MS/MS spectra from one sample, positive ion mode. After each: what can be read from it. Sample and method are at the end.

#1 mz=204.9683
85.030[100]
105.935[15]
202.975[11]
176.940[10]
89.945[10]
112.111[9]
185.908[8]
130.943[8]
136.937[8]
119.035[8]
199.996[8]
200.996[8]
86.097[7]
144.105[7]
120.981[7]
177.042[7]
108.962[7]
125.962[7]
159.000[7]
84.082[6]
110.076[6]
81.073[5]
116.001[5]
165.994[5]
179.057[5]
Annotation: No confident formula. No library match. Observed at 34 s.

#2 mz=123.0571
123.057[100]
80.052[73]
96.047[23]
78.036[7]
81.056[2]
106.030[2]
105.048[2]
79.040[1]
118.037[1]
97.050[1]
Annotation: Precursor loses HCN to 96.047, HNCO to 80.052, CH3NO to 78.036. No confident formula. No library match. Observed at 20 s.

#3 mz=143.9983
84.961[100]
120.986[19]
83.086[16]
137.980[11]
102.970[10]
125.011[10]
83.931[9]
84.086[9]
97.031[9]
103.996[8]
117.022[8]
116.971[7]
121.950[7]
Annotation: Reads as inorganic or metal-containing ion. This scan alone may not settle the call. Confidence 0.70. Observed at 43 s.

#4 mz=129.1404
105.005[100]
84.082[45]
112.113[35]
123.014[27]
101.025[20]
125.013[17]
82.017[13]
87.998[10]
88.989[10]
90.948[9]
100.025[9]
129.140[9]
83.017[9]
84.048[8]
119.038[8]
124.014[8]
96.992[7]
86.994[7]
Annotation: Precursor loses NH3 to 112.113, C2H7N to 84.082. Best ion formula, uncertain: C7H17N2+. Much of the strong signal is not assigned to this ion. Observed at 25 s.

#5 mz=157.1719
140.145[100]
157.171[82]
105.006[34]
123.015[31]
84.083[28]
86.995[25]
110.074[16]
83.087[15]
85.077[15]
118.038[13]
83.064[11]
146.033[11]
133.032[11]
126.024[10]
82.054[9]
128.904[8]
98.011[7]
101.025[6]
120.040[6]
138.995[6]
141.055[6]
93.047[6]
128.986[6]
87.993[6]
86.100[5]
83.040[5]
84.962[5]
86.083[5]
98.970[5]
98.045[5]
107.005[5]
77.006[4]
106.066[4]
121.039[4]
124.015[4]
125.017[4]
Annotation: Precursor loses NH3 to 140.145. Low-mass fragments fit 140.145 C9H18N+, 85.077 C4H9N2+, 83.087 C6H11+. No confident formula. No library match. Observed at 20 s.

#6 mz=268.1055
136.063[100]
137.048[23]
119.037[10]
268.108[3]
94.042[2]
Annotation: Precursor loses C5H8O4 to 136.063. Likely Adenosine, Nc1ncnc2c1ncn2C1OC(CO)C(O)C1O (C10H13N5O4, [M+H]+). Class: Purine nucleosides. Confidence 0.84. Observed at 39 s.
Candidates for C10H13N5O4 [M+H]+, with the chance of each: Adenosine, Nc1ncnc2c1ncn2C1OC(CO)C(O)C1O: 84%; not listed: 16%

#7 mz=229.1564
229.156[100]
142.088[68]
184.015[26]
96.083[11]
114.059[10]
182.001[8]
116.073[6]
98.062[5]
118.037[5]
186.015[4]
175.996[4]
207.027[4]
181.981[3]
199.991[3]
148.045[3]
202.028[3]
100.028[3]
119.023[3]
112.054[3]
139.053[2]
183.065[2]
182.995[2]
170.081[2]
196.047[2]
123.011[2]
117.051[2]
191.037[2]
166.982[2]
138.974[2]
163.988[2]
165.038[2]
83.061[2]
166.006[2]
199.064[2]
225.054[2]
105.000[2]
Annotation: [M]+ of C11H21N2O3; best candidate, uncertain: Tmap, CC(C(=O)N1CCCC1C(=O)[O-])[N+](C)(C)C. This scan alone may not settle the call. Confidence 0.63. Observed at 19 s.
Candidates for C11H20N2O3 [M]+, with the chance of each: Tmap, CC(C(=O)N1CCCC1C(=O)[O-])[N+](C)(C)C: 63%; not listed: 37%

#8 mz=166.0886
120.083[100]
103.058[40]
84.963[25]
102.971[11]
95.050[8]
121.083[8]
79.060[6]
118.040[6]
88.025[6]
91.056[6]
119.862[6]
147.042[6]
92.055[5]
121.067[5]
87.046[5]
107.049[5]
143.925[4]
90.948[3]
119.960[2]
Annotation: Precursor loses CH2O2 to 120.083. Formula candidates: C6H16NO2S+ (39% of fragment height). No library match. Observed at 35 s.

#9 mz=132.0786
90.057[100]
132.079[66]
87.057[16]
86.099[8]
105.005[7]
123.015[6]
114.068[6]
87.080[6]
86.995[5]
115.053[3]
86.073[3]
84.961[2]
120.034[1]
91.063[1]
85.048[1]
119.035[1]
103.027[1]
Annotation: Precursor loses CH3NO to 87.057. Low-mass fragments fit 90.057 C3H8NO2+, 87.057 C3H7N2O+. No confident formula. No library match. Observed at 20 s.

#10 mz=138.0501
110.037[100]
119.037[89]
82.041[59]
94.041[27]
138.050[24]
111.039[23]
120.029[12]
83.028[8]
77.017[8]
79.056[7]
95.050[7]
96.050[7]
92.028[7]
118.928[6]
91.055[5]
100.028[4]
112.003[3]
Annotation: Low-mass fragments fit 91.055 C7H7+, 79.056 C6H7+. No confident formula. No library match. Observed at 29 s.

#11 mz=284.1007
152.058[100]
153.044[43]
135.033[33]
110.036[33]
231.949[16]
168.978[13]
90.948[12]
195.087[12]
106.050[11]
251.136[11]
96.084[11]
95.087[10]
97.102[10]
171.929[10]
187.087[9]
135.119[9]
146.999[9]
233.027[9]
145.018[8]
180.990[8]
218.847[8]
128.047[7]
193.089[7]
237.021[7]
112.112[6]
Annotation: Precursor loses C5H8O4 to 152.058. Tentatively Guanosine, Nc1nc2c(ncn2C2OC(CO)C(O)C2O)c(=O)[nH]1 or a related isomer (C10H13N5O5, [M+H]+). Class: Purine nucleosides. Confidence 0.68. Observed at 41 s.
Candidates for C10H13N5O5 [M+H]+, with the chance of each: Guanosine, Nc1nc2c(ncn2C2OC(CO)C(O)C2O)c(=O)[nH]1: 26%; 7-beta-Ribofuranosylguanine, Nc1nc2ncn(C3OC(CO)C(O)C3O)c2c(=O)[nH]1: 12%; not listed: 62%

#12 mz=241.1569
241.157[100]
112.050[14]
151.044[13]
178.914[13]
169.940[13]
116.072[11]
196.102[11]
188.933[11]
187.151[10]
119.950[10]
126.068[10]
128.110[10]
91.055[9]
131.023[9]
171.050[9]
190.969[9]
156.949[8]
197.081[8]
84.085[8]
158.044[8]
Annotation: Best ion formula, uncertain: C12H21N2O3+. This scan alone may not settle the call. Observed at 33 s.

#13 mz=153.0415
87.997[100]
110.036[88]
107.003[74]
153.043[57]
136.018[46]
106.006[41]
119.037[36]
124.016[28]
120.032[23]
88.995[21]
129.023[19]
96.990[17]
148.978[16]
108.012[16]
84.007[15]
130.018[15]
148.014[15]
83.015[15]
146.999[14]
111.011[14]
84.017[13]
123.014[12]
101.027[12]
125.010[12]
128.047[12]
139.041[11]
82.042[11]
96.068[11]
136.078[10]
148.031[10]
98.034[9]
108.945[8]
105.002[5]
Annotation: Precursor loses HNCO to 110.036. Low-mass fragments fit 84.007 C3H2NO2+. No confident formula. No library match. Observed at 23 s.

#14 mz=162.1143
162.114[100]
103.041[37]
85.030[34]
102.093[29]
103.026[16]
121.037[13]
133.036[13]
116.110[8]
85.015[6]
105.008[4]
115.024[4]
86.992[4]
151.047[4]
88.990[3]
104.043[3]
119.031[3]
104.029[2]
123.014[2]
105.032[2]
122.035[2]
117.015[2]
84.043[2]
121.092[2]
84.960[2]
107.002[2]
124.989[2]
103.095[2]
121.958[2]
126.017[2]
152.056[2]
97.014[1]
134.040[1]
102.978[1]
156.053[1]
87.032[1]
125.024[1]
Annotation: Precursor loses CH2O2 to 116.110, C3H9N to 103.041, C2H4O2 to 102.093. Best ion formula, uncertain: C7H16NO3+. This scan alone may not settle the call. Observed at 20 s.

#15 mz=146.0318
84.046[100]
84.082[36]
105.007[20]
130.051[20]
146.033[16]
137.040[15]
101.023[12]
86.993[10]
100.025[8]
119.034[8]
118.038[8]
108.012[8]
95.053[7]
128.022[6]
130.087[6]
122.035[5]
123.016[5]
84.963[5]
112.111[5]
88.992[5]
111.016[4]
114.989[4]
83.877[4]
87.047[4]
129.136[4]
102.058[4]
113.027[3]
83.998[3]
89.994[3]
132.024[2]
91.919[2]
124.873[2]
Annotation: No confident formula. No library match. Observed at 19 s.

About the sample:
Source: Mus musculus
MS platform: maXis
Health: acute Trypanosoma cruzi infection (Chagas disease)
Material: heart tissue
Project: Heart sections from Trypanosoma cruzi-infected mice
